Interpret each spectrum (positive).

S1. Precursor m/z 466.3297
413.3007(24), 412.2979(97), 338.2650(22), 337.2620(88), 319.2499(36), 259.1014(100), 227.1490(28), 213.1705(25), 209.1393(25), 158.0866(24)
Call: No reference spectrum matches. No confident formula. Mass differences fit 3 H2O to 412.2979. Retention 4.8 min.

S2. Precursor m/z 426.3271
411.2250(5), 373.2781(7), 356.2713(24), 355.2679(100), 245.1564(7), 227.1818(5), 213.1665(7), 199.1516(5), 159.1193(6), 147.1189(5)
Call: [M+NH4]+ of C24H40O5; a weak lead is cholic acid, CC(CCC(=O)O)C1CCC2C3C(O)CC4CC(O)CCC4(C)C3CC(O)C12C or something close to it. This scan alone may not settle the call. (p = 0.60). Retention 5.2 min.
Chance of each structure for C24H40O5 [M+NH4]+: Muricholic acid, CC(CCC(=O)O)C1CCC2C3C(O)C(O)C4CC(O)CCC4(C)C3CCC12C, p=0.18; cholic acid, CC(CCC(=O)O)C1CCC2C3C(O)CC4CC(O)CCC4(C)C3CC(O)C12C, p=0.06; something else, p=0.76
Assigned peaks: m/z 373.2781 C24H37O3+ (2 H2O + NH3 lost); m/z 355.2679 C24H35O2+ (H9NO3 lost); m/z 227.1818 C17H23+; m/z 213.1665 C16H21+; m/z 147.1189 C11H15+

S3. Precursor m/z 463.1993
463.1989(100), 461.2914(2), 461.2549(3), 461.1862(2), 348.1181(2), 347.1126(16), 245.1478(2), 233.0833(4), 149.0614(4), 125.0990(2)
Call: Tentative composition C22H32NaO9+. This scan alone may not settle the call. (p = 0.76). Retention 5.3 min.
Assigned peaks: m/z 463.1989 C22H32NaO9+ precursor; m/z 347.1126 C16H20NaO7+; m/z 233.0833 C13H13O4+; m/z 149.0614 C9H9O2+

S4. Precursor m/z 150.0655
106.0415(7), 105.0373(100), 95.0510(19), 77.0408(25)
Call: Tentative composition C7H8N3O+. This scan alone may not settle the call. Much of the strong signal is not assigned to this ion. Retention 1.7 min.

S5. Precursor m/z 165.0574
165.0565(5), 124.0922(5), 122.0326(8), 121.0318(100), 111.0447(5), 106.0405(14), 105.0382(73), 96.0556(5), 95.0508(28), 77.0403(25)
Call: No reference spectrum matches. Formula candidates: C6H13O3S+ (score 0.39, explains 75%). Retention 5.2 min.

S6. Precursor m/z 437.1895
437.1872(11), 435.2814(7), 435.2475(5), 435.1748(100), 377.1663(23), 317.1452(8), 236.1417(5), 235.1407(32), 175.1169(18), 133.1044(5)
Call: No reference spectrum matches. Formula candidates: C25H29N2O3S+ (score 0.11, explains 88%). Mass differences fit C2H4O2 to 377.1663. Retention 4.8 min.

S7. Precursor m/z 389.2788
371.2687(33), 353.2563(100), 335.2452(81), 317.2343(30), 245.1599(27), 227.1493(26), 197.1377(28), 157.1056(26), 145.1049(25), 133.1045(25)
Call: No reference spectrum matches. No confident formula. Mass differences fit H2O to 371.2687, 2 H2O to 353.2563, 3 H2O to 335.2452. Retention 4.9 min.

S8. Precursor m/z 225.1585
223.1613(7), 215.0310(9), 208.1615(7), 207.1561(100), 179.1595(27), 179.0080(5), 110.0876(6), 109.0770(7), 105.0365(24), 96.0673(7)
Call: Tentative composition C12H21N2O2+. This scan alone may not settle the call. Much of the strong signal is not assigned to this ion. Retention 2.7 min.

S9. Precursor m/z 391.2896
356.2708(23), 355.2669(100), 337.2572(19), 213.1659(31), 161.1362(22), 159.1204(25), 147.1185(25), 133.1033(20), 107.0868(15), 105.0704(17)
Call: Tentative composition C24H39O4+. Class: Steroids and steroid derivatives. This scan alone may not settle the call. (p = 0.88). Retention 5.3 min.
Chance of each structure: CC(CCC(=O)O)C1CCC2C3CC(=O)C4CC(O)CCC4(C)C3CCC12C as [M+H]+, p=0.13; 3beta,7beta-Dihydroxychol-5-en-24-oic Acid, CC(CCC(=O)O)C1CCC2C3C(O)C=C4CC(O)CCC4(C)C3CCC12C as [M+H]+, p=0.05; Muricholic acid, CC(CCC(=O)O)C1CCC2C3C(O)C(O)C4CC(O)CCC4(C)C3CCC12C as [M+H-H2O]+, p=0.03; 12alpha-hydroxy-3-oxo-5beta-cholan-24-oate, CC(CCC(=O)O)C1CCC2C3CCC4CC(=O)CCC4(C)C3CC(O)C12C as [M+H]+, p=0.03; something else, p=0.76
Assigned peaks: m/z 355.2669 C24H35O2+ (2 H2O lost); m/z 337.2572 C24H33O+ (3 H2O lost); m/z 213.1659 C16H21+; m/z 147.1185 C11H15+; m/z 133.1033 C10H13+; m/z 107.0868 C8H11+; m/z 105.0704 C8H9+

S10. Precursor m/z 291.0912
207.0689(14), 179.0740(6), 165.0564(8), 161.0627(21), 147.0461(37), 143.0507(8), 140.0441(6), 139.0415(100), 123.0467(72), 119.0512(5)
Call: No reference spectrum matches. Formula candidates: C13H15N4O2S+ (score 0.41, explains 97%). Retention 1.6 min.

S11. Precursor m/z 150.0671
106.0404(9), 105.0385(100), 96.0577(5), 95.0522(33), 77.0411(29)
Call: Tentative composition C7H8N3O+. This scan alone may not settle the call. Much of the strong signal is not assigned to this ion. Retention 2.4 min.

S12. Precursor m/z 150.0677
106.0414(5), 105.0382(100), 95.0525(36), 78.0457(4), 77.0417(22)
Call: Tentative composition C7H8N3O+. This scan alone may not settle the call. Much of the strong signal is not assigned to this ion. Retention 2.7 min.

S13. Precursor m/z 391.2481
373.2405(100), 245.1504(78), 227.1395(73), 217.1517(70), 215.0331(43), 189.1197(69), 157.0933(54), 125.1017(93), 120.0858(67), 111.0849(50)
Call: Tentative composition C21H36NaO5+. Another ion of the same compound would help confirm this. Retention 4.4 min.

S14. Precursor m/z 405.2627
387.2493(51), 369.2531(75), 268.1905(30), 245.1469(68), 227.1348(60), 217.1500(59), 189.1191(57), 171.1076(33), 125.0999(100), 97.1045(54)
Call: Tentative composition C24H37O5+. This scan alone may not settle the call. Much of the strong signal is not assigned to this ion. Retention 4.7 min.

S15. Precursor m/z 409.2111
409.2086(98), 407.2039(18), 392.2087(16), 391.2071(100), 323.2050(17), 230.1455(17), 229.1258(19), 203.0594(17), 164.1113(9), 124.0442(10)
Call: Tentative composition C22H30N2NaO4+. Another ion of the same compound would help confirm this. Much of the strong signal is not assigned to this ion. Retention 2.7 min.

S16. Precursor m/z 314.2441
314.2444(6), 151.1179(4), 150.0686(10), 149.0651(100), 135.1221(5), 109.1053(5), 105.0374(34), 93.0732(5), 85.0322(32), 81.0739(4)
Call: Tentative composition C18H33O4+. The selected precursor is its M+1 isotope peak. Retention 4.7 min.

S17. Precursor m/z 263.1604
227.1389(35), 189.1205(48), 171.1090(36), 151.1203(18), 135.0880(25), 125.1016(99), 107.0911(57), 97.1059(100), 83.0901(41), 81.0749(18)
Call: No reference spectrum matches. No confident formula. Mass differences fit 2 H2O to 227.1389. Retention 3.4 min.

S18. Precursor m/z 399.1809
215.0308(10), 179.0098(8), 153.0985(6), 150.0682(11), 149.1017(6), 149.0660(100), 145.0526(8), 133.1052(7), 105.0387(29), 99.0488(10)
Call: Tentative composition C23H27O6+. This scan alone may not settle the call. Much of the strong signal is not assigned to this ion. Retention 4.5 min.

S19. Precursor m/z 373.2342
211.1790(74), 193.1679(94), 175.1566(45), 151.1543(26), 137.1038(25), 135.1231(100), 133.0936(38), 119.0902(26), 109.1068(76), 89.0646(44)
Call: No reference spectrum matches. No confident formula. Mass differences fit C6H10O5 to 211.1790, C6H12O6 to 193.1679. Retention 3.6 min.

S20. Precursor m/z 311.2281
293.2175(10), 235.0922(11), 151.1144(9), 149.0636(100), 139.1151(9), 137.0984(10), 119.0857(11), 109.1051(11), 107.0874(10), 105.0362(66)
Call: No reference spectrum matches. No confident formula. Fragments with one fitting formula: 107.0874 C8H11+. Retention 5.0 min.

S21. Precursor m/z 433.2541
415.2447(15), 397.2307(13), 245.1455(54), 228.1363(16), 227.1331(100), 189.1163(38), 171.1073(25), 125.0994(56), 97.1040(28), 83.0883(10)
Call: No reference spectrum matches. No confident formula. Mass differences fit H2O to 415.2447, 2 H2O to 397.2307. Retention 4.9 min.

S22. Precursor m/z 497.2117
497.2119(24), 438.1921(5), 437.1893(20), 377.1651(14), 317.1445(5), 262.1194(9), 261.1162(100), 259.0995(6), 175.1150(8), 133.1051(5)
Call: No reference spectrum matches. Formula candidates: C27H33N2O5S+ (score 0.09, explains 90%). Mass differences fit C2H4O2 to 437.1893. Retention 4.9 min.

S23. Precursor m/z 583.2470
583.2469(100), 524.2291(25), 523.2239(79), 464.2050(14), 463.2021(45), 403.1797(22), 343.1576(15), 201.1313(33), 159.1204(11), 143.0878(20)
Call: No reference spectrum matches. No confident formula. Mass differences fit C2H4O2 to 523.2239, C6H12O6 to 403.1797. Retention 5.1 min.

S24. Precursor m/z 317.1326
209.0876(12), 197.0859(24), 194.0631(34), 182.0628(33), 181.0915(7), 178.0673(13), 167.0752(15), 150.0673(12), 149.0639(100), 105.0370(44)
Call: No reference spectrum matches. Formula candidates: C17H21N2O2S+ (score 0.45, explains 100%). Retention 2.5 min.

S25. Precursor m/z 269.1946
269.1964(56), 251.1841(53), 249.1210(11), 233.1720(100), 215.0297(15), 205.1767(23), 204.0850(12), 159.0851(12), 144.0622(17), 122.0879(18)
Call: Tentative composition C13H25N4O2+. This scan alone may not settle the call. Retention 2.8 min.

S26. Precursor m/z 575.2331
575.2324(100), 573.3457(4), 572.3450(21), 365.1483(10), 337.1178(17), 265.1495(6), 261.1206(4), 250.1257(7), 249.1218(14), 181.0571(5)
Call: Tentative composition C31H36NaO9+. This scan alone may not settle the call. Retention 3.3 min.

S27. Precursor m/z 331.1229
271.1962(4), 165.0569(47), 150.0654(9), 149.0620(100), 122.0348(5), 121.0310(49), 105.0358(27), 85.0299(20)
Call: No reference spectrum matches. Formula candidates: C16H19N4O2S+ (score 0.46, explains 91%). Fragments with one fitting formula: 85.0299 C4H5O2+. Retention 5.2 min.

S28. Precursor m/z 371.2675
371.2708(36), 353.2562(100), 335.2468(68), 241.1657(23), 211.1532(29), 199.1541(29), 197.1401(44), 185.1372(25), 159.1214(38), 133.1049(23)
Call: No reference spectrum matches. No confident formula. Mass differences fit H2O to 353.2562, 2 H2O to 335.2468. Retention 4.9 min.

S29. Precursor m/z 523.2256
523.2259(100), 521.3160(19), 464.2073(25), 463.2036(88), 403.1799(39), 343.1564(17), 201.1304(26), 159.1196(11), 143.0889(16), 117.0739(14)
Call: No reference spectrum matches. No confident formula. Mass differences fit C2H4O2 to 463.2036. Retention 5.0 min.

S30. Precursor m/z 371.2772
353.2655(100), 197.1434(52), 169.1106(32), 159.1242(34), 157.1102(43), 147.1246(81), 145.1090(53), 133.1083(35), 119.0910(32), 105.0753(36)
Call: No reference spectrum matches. Formula candidates: C17H35N6O3+ (score 0.57, explains 86%). The first would be C17H34N6O3 as [M+H]+. Under C17H35N6O3+: fragment formulas: 353.2655 C17H33N6O2+, 159.1242 C6H15N4O+, 147.1246 C5H15N4O+, 145.1090 C5H13N4O+, 133.1083 C4H13N4O+. Mass differences fit H2O to 353.2655. Retention 4.2 min.

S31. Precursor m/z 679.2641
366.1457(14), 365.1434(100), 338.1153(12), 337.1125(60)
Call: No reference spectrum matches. Formula candidates: C33H43O15+ (score 0.36, explains 97%). Retention 1.9 min.

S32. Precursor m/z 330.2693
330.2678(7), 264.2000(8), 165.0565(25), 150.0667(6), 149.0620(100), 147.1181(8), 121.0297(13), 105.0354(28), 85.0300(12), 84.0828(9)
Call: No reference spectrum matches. No confident formula. Fragments with one fitting formula: 85.0300 C4H5O2+, 84.0828 C5H10N+. Retention 5.2 min.

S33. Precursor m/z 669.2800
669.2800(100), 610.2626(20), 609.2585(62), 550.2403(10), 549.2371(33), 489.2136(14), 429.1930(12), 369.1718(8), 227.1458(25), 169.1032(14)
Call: Tentative composition C30H46NaO15+. This scan alone may not settle the call. (p = 0.72). Retention 5.3 min.
Assigned peaks: m/z 669.2800 C30H46NaO15+ precursor; m/z 489.2136 C24H34NaO9+; m/z 227.1458 C16H19O+; m/z 169.1032 C13H13+

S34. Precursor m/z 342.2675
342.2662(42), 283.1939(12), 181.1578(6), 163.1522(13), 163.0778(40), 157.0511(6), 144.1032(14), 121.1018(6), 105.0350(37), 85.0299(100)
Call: Tentatively the lipid CAR 12:1 (C19H36NO4, [M]+). (p = 0.62). Retention 5.3 min.
Assigned peaks: m/z 342.2662 C19H36NO4+ precursor; m/z 283.1939 C16H27O4+ (C3H9N lost); m/z 181.1578 C12H21O+; m/z 157.0511 C7H9O4+; m/z 144.1032 C7H14NO2+; m/z 121.1018 C9H13+; m/z 105.0350 C7H5O+; m/z 85.0299 C4H5O2+

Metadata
Source: Homo sapiens
Instrument: maXis
Preparation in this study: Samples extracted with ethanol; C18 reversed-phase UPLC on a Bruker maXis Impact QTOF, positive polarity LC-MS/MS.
Method: C18 RP-UPLC maXis Impact positive mode
Material: feces
Clinical group: healthy late preterm infant
Accession: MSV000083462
